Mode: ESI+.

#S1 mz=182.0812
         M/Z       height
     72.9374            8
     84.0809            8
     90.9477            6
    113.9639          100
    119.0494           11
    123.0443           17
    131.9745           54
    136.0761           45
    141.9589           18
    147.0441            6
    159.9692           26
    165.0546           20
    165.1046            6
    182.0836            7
Composition C9H12NO3+; not identified further. May be an in-source fragment. Much of the strong signal is not assigned to this ion. Retention time: 0.9 min.

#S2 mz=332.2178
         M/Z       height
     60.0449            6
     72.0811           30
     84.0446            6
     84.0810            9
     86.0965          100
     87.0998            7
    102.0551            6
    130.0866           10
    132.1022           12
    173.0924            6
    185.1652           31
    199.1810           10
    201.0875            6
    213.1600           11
Ion C15H30N3O5+, likely [M+H]+ of C15H29N3O5; structure open. Class: Polypeptides. Retention time: 0.9 min.
Ranked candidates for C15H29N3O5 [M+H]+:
Ile-Ile-Ser, CCC(C)C(N)C(=O)NC(C(=O)NC(CO)C(=O)O)C(C)CC 9%
Ile-Leu-Ser, CCC(C)C(N)C(=O)NC(CC(C)C)C(=O)NC(CO)C(=O)O 8%
Leu-Ile-Ser, CCC(C)C(NC(=O)C(N)CC(C)C)C(=O)NC(CO)C(=O)O 7%
Leu-Leu-Ser, CC(C)CC(N)C(=O)NC(CC(C)C)C(=O)NC(CO)C(=O)O 5%
other 71%
Annotated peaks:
60.0449 C2H6NO+
72.0811 C4H10N+
84.0446 C4H6NO+
84.0810 C5H10N+
86.0965 C5H12N+
102.0551 C4H8NO2+
130.0866 C6H12NO2+
132.1022 C6H14NO2+
173.0924 C7H13N2O3+ (C8H17NO2 lost)
185.1652 C10H21N2O+ (C5H9NO4 lost)
199.1810 C11H23N2O+ (C4H7NO4 lost)
201.0875 C8H13N2O4+ (C7H17NO lost)
213.1600 C11H21N2O2+ (C4H9NO3 lost)

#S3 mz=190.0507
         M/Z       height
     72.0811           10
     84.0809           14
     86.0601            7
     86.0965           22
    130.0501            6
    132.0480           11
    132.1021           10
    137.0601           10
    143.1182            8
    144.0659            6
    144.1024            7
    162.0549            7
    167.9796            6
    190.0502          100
Tentative composition C10H8NO3+. The call may need more than this one scan. Retention time: 0.9 min.

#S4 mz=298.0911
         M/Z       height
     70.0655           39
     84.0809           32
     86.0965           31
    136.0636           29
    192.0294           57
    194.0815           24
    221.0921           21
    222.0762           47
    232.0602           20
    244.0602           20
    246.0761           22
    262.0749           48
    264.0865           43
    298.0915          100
Tentative composition C13H16NO7+. Retention time: 0.9 min.
Annotated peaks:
70.0655 C4H8N+
84.0809 C5H10N+
86.0965 C5H12N+
192.0294 C9H6NO4+ (C4H10O3 lost)
194.0815 C10H12NO3+ (C3H4O4 lost)
222.0762 C11H12NO4+ (C2H4O3 lost)
232.0602 C12H10NO4+ (CH6O3 lost)
244.0602 C13H10NO4+ (3 H2O lost)
298.0915 C13H16NO7+ (precursor)

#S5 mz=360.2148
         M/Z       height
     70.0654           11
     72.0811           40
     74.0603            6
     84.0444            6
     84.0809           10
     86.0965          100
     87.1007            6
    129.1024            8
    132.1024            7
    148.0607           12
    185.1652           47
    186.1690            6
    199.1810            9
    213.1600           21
Tentatively Leu-Val-Glu, CC(C)CC(N)C(=O)NC(C(=O)NC(CCC(=O)O)C(=O)O)C(C)C or a related isomer (C16H29N3O6, [M+H]+). Class: Polypeptides. Retention time: 0.9 min.
Ranked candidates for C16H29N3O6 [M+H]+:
Leu-Val-Glu, CC(C)CC(N)C(=O)NC(C(=O)NC(CCC(=O)O)C(=O)O)C(C)C 8%
Val-Leu-Glu, CC(C)CC(NC(=O)C(N)C(C)C)C(=O)NC(CCC(=O)O)C(=O)O 6%
other 86%
Annotated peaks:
70.0654 C4H8N+
72.0811 C4H10N+
74.0603 C3H8NO+
84.0444 C4H6NO+
84.0809 C5H10N+
86.0965 C5H12N+
129.1024 C6H13N2O+
132.1024 C6H14NO2+
148.0607 C5H10NO4+
185.1652 C10H21N2O+ (C6H9NO5 lost)
199.1810 C11H23N2O+ (C5H7NO5 lost)
213.1600 C11H21N2O2+ (C5H9NO4 lost)

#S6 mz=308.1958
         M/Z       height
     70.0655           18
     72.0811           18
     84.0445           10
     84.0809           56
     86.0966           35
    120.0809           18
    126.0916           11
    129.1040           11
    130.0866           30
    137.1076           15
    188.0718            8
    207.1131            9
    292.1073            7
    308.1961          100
Ion C16H26N3O3+, likely [M+H]+ of C16H25N3O3; structure open. A better scan would help confirm this. Retention time: 0.9 min.
Annotated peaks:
70.0655 C4H8N+
72.0811 C4H10N+
84.0445 C4H6NO+
84.0809 C5H10N+
86.0966 C5H12N+
120.0809 C8H10N+ (C8H16N2O3 lost)
126.0916 C7H12NO+ (C9H14N2O2 lost)
130.0866 C6H12NO2+ (C10H14N2O lost)
137.1076 C8H13N2+ (C8H13NO3 lost)
207.1131 C11H15N2O2+ (C5H11NO lost)
308.1961 C16H26N3O3+ (precursor)

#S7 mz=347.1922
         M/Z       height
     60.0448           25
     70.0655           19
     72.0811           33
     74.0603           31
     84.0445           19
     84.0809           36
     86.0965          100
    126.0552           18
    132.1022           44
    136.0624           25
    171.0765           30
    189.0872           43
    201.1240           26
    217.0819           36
Ion C14H27N4O6+, likely [M+H]+ of C14H26N4O6; structure open. Retention time: 0.9 min.
Annotated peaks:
60.0448 C2H6NO+
70.0655 C4H8N+
72.0811 C4H10N+
74.0603 C3H8NO+
84.0445 C4H6NO+
84.0809 C5H10N+
86.0965 C5H12N+
126.0552 C6H8NO2+
132.1022 C6H14NO2+
171.0765 C7H11N2O3+ (C7H16N2O3 lost)
189.0872 C7H13N2O4+ (C7H14N2O2 lost)
201.1240 C9H17N2O3+ (C5H10N2O3 lost)
217.0819 C8H13N2O5+ (C6H14N2O lost)

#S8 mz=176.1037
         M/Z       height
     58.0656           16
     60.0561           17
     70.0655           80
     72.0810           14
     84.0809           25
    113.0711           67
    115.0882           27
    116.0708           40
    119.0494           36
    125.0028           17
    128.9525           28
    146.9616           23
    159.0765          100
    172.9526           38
Likely Citrulline, NC(=O)NCCCC(N)C(=O)O (C6H13N3O3, [M+H]+). Class: Carboxylic acids and derivatives. Retention time: 0.9 min.
Ranked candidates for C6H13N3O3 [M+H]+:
Citrulline, NC(=O)NCCCC(N)C(=O)O 88%
other 12%
Annotated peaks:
58.0656 C3H8N+ (C3H6N2O3 lost)
70.0655 C4H8N+ (C2H6N2O3 lost)
72.0810 C4H10N+ (C2H4N2O3 lost)
84.0809 C5H10N+ (CH4N2O3 lost)
113.0711 C5H9N2O+ (CH5NO2 lost)
116.0708 C5H10NO2+ from *CCCC(N)C(=O)O
159.0765 C6H11N2O3+ (NH3 lost)

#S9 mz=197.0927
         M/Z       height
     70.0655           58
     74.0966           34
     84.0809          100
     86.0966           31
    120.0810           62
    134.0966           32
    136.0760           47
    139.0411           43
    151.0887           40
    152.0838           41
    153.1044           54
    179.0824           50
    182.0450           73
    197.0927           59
Ion C9H13N2O3+, likely [M+H]+ of C9H12N2O3; structure open. Retention time: 1.0 min.

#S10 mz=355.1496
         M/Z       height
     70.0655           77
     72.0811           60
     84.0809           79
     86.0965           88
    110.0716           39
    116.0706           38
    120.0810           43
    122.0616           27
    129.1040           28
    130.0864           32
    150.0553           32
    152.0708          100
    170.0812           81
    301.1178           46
Ion C16H23N2O7+, likely [M+H]+ of C16H22N2O7; structure open. A better scan would help confirm this. Retention time: 1.0 min.
Annotated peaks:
70.0655 C4H8N+
72.0811 C4H10N+
84.0809 C5H10N+
86.0965 C5H12N+
116.0706 C5H10NO2+
120.0810 C8H10N+
130.0864 C6H12NO2+
150.0553 C8H8NO2+
152.0708 C8H10NO2+
170.0812 C8H12NO3+ (C8H11NO4 lost)
301.1178 C16H17N2O4+ (3 H2O lost)

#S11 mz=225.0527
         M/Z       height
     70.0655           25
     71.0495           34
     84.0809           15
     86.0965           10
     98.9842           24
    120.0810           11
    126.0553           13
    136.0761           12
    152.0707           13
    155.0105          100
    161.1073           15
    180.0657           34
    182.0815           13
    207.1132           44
By mass alone: 120.0810 C8H10N+, 86.0965 C5H12N+, 84.0809 C5H10N+, 70.0655 C4H8N+. Retention time: 1.0 min.

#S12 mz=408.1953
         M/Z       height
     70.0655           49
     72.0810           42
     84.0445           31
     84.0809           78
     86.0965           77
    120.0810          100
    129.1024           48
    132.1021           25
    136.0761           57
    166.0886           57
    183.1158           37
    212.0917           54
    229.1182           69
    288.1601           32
Tentative composition C16H30N3O9+. Retention time: 1.0 min.
Annotated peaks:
70.0655 C4H8N+
72.0810 C4H10N+
84.0445 C4H6NO+
84.0809 C5H10N+
86.0965 C5H12N+
120.0810 C8H10N+
129.1024 C6H13N2O+
132.1021 C6H14NO2+
136.0761 C8H10NO+
183.1158 C14H15+
212.0917 C10H14NO4+ (C6H16N2O5 lost)
229.1182 C10H17N2O4+ (C6H13NO5 lost)

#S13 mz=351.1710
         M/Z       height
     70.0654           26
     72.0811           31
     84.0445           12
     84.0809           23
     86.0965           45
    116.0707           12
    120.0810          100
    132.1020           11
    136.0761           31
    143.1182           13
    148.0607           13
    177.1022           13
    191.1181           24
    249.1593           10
Tentative formulas, best first: C21H23N2O3+ (92% of fragment height). By mass alone: 120.0810 C8H10N+, 116.0707 C5H10NO2+, 86.0965 C5H12N+, 84.0809 C5H10N+, 84.0445 C4H6NO+, 72.0811 C4H10N+, 70.0654 C4H8N+. Retention time: 1.0 min.

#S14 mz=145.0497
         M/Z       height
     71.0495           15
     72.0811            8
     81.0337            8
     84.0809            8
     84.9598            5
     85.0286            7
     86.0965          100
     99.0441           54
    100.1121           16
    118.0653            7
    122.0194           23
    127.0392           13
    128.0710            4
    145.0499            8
Mass differences fit H2O to 127.0392, CH2O2 to 99.0441, C2H2O3 to 71.0495. By mass alone: 85.0286 C4H5O2+. Retention time: 1.0 min.

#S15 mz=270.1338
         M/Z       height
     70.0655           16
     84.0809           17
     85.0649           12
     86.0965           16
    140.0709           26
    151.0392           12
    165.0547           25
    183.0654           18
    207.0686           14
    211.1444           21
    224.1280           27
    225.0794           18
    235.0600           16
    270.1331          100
Ion C13H20NO5+, likely [M+H]+ of C13H19NO5; structure open. A better scan would help confirm this. Retention time: 1.0 min.
Annotated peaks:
70.0655 C4H8N+
84.0809 C5H10N+ (C8H10O5 lost)
85.0649 C5H9O+ (C8H11NO4 lost)
86.0965 C5H12N+ (C8H8O5 lost)
140.0709 C7H10NO2+ (C6H10O3 lost)
151.0392 C8H7O3+ (C5H13NO2 lost)
165.0547 C9H9O3+ (C4H11NO2 lost)
183.0654 C9H11O4+ (C4H9NO lost)
224.1280 C12H18NO3+ (CH2O2 lost)
270.1331 C13H20NO5+ (precursor)

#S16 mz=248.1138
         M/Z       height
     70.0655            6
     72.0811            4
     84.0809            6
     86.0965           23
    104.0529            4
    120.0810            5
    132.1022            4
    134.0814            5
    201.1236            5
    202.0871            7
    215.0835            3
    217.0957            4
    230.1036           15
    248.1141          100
Ion C11H14N5O2+, likely [M+H]+ of C11H13N5O2; structure open. Retention time: 1.0 min.
Annotated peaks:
70.0655 C4H8N+ (C7H6N4O2 lost)
72.0811 C4H10N+ (C7H4N4O2 lost)
84.0809 C5H10N+ (C6H4N4O2 lost)
120.0810 C8H10N+ (C3H4N4O2 lost)
230.1036 C11H12N5O+ (H2O lost)
248.1141 C11H14N5O2+ (precursor)

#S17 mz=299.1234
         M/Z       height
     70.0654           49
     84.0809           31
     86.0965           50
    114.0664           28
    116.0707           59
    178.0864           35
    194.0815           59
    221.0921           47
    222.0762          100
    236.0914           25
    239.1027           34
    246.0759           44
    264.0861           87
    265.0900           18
Tentative composition C13H19N2O6+. Retention time: 1.0 min.
Ranked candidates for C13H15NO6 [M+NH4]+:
O=C(O)CCc1cc(O)c2n(c1=O)C(C(=O)O)CCC2 16%
other 84%
Annotated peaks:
70.0654 C4H8N+
84.0809 C5H10N+
86.0965 C5H12N+
116.0707 C5H10NO2+ (C8H9NO4 lost)
178.0864 C10H12NO2+ (C3H7NO4 lost)
194.0815 C10H12NO3+ (C3H7NO3 lost)
221.0921 C11H13N2O3+ (C2H6O3 lost)
222.0762 C11H12NO4+ (C2H7NO2 lost)
236.0914 C12H14NO4+ (CH5NO2 lost)
239.1027 C11H15N2O4+ (C2H4O2 lost)
246.0759 C13H12NO4+ (2 H2O + NH3 lost)
264.0861 C13H14NO5+ (H2O + NH3 lost)

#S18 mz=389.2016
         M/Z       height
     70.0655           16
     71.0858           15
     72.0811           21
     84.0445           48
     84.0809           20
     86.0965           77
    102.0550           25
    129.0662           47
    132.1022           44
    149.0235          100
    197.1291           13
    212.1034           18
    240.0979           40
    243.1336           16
Ion C16H29N4O7+, likely [M+H]+ of C16H28N4O7; structure open. Retention time: 1.0 min.
Ranked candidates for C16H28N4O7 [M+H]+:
Gln-Glu-Ile, CCC(C)C(NC(=O)C(CCC(=O)O)NC(=O)C(N)CCC(N)=O)C(=O)O 7%
Gln-Glu-Leu, CC(C)CC(NC(=O)C(CCC(=O)O)NC(=O)C(N)CCC(N)=O)C(=O)O 6%
Glu-Gln-Leu, CC(C)CC(NC(=O)C(CCC(N)=O)NC(=O)C(N)CCC(=O)O)C(=O)O 3%
other 84%
Annotated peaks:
70.0655 C4H8N+
71.0858 C5H11+
72.0811 C4H10N+
84.0445 C4H6NO+
84.0809 C5H10N+
86.0965 C5H12N+
102.0550 C4H8NO2+
129.0662 C5H9N2O2+
132.1022 C6H14NO2+
149.0235 C8H5O3+
197.1291 C10H17N2O2+ (C6H12N2O5 lost)
212.1034 C9H14N3O3+ (C7H15NO4 lost)
240.0979 C10H14N3O4+ (C6H15NO3 lost)
243.1336 C11H19N2O4+ (C5H10N2O3 lost)

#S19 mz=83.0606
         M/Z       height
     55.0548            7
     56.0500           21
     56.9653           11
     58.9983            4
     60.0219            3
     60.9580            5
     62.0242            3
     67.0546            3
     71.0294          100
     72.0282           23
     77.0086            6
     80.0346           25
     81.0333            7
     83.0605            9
Tentative composition C4H7N2+. The call may need more than this one scan. Much of the strong signal is not assigned to this ion. Retention time: 1.1 min.

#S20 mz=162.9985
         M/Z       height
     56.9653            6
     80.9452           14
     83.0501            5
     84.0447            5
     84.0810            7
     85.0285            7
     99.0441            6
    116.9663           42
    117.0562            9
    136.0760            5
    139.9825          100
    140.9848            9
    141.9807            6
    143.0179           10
Likely inorganic or metal-containing ion. Retention time: 1.1 min.

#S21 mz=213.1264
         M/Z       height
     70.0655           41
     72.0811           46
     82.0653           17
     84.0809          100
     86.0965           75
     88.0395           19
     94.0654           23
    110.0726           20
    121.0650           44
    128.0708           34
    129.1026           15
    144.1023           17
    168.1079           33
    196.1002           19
Mass differences fit NH3 to 196.1002. Retention time: 1.1 min.

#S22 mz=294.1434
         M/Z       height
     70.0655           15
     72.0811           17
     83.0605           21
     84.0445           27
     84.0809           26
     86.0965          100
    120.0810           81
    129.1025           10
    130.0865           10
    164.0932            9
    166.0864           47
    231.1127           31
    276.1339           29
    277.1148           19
Tentatively Gln-Phe, NC(=O)CCC(N)C(=O)NC(Cc1ccccc1)C(=O)O or a related isomer (C14H19N3O4, [M+H]+). Class: Carboxylic acids and derivatives. Retention time: 1.1 min.
Ranked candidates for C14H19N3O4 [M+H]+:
Gln-Phe, NC(=O)CCC(N)C(=O)NC(Cc1ccccc1)C(=O)O 42%
Phe-Gln, NC(=O)CCC(NC(=O)C(N)Cc1ccccc1)C(=O)O 3%
other 55%
Annotated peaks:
70.0655 C4H8N+
72.0811 C4H10N+
83.0605 C4H7N2+
84.0445 C4H6NO+
84.0809 C5H10N+
86.0965 C5H12N+
120.0810 C8H10N+ (C6H10N2O4 lost)
129.1025 C6H13N2O+ (C8H7NO3 lost)
130.0865 C6H12NO2+ (C8H8N2O2 lost)
164.0932 C6H14NO4+ (C8H6N2 lost)
166.0864 C9H12NO2+ (C5H8N2O2 lost)
231.1127 C13H15N2O2+ (CH5NO2 lost)
276.1339 C14H18N3O3+ (H2O lost)

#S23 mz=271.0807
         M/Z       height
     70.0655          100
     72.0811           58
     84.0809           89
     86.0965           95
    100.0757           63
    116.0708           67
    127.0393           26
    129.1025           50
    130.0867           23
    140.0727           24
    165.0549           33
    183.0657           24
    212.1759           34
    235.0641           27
By mass alone: 116.0708 C5H10NO2+, 84.0809 C5H10N+, 70.0655 C4H8N+. Retention time: 1.1 min.

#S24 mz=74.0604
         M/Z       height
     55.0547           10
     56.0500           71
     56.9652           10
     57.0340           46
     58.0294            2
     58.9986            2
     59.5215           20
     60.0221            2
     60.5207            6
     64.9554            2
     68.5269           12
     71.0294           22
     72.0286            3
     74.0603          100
Ion C3H8NO+, likely [M+H]+ of C3H7NO; structure open. Retention time: 1.1 min.
Ranked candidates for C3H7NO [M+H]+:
Aminoacetone, CC(=O)CN 13%
Propanamide, CCC(N)=O 4%
3-Aminopropanal, NCCC=O 3%
other 80%
Annotated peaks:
56.0500 C3H6N+ (H2O lost)
57.0340 C3H5O+ (NH3 lost)
74.0603 C3H8NO+ (precursor)

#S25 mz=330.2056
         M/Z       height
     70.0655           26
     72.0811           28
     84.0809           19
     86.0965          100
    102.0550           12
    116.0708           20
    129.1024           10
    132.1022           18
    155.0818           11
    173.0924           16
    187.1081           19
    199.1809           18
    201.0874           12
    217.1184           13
Ion C15H28N3O5+, likely [M+H]+ of C15H27N3O5; structure open. Retention time: 1.1 min.
Annotated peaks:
70.0655 C4H8N+
72.0811 C4H10N+
84.0809 C5H10N+
86.0965 C5H12N+
102.0550 C4H8NO2+
116.0708 C5H10NO2+
129.1024 C6H13N2O+
132.1022 C6H14NO2+ (C9H14N2O3 lost)
155.0818 C7H11N2O2+ (C8H17NO3 lost)
173.0924 C7H13N2O3+ (C8H15NO2 lost)
187.1081 C8H15N2O3+ (C7H13NO2 lost)
199.1809 C11H23N2O+ (C4H5NO4 lost)
201.0874 C8H13N2O4+ (C7H15NO lost)
217.1184 C9H17N2O4+ (C6H11NO lost)

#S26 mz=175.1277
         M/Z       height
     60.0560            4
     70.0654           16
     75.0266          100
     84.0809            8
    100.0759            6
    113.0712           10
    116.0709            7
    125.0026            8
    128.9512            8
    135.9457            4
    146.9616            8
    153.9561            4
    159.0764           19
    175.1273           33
Tentative composition C8H19N2S+. Retention time: 1.1 min.
Annotated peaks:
70.0654 C4H8N+ (C4H11NS lost)
75.0266 C3H7S+ (C5H12N2 lost)
84.0809 C5H10N+ (C3H9NS lost)
175.1273 C8H19N2S+ (precursor)

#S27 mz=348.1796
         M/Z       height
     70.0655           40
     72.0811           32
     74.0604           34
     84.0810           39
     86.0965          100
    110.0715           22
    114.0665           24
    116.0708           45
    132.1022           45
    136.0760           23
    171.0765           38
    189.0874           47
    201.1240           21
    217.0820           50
Tentatively Thr-Asp-Ile, CCC(C)C(NC(=O)C(CC(=O)O)NC(=O)C(N)C(C)O)C(=O)O or a related isomer (C14H25N3O7, [M+H]+). A better scan would help confirm this. Retention time: 1.1 min.
Ranked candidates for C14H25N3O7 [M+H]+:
Thr-Asp-Ile, CCC(C)C(NC(=O)C(CC(=O)O)NC(=O)C(N)C(C)O)C(=O)O 24%
Thr-Asp-Leu, CC(C)CC(NC(=O)C(CC(=O)O)NC(=O)C(N)C(C)O)C(=O)O 8%
other 68%
Annotated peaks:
70.0655 C4H8N+
72.0811 C4H10N+
74.0604 C3H8NO+
84.0810 C5H10N+
86.0965 C5H12N+
110.0715 C5H8N3+
114.0665 C4H8N3O+
116.0708 C5H10NO2+
132.1022 C6H14NO2+
136.0760 C8H10NO+
171.0765 C7H11N2O3+ (C7H15NO4 lost)
189.0874 C7H13N2O4+ (C7H13NO3 lost)
201.1240 C9H17N2O3+ (C5H9NO4 lost)
217.0820 C8H13N2O5+ (C6H13NO2 lost)

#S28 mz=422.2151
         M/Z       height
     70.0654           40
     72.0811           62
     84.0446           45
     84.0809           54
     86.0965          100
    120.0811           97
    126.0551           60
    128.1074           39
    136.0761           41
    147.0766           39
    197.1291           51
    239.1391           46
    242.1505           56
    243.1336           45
Mass differences fit C6H12O6 to 242.1505. By mass alone: 120.0811 C8H10N+, 86.0965 C5H12N+, 84.0809 C5H10N+, 84.0446 C4H6NO+, 72.0811 C4H10N+, 70.0654 C4H8N+. Retention time: 1.1 min.

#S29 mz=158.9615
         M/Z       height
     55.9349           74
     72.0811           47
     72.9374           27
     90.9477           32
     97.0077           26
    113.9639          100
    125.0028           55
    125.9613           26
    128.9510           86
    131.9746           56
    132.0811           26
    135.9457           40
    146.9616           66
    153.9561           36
Likely inorganic or metal-containing ion. Retention time: 1.1 min.

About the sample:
Source: Mus musculus
Mass spectrometer: Q-Exactive
Preparation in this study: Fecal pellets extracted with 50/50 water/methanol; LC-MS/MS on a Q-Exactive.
Run details: treatment: intermittent hypoxia (IHH); latitude and longitude as deposited: 32.84 N, 117.26 W; medium: high-fat diet; cage: 6; time: collection 1; extract: 50/50 water/methanol; genotype: LDLR knockout; setting: In chamber; dose: 6 weeks; material: feces
Dataset: Mouse Fecal Metabolites
MassIVE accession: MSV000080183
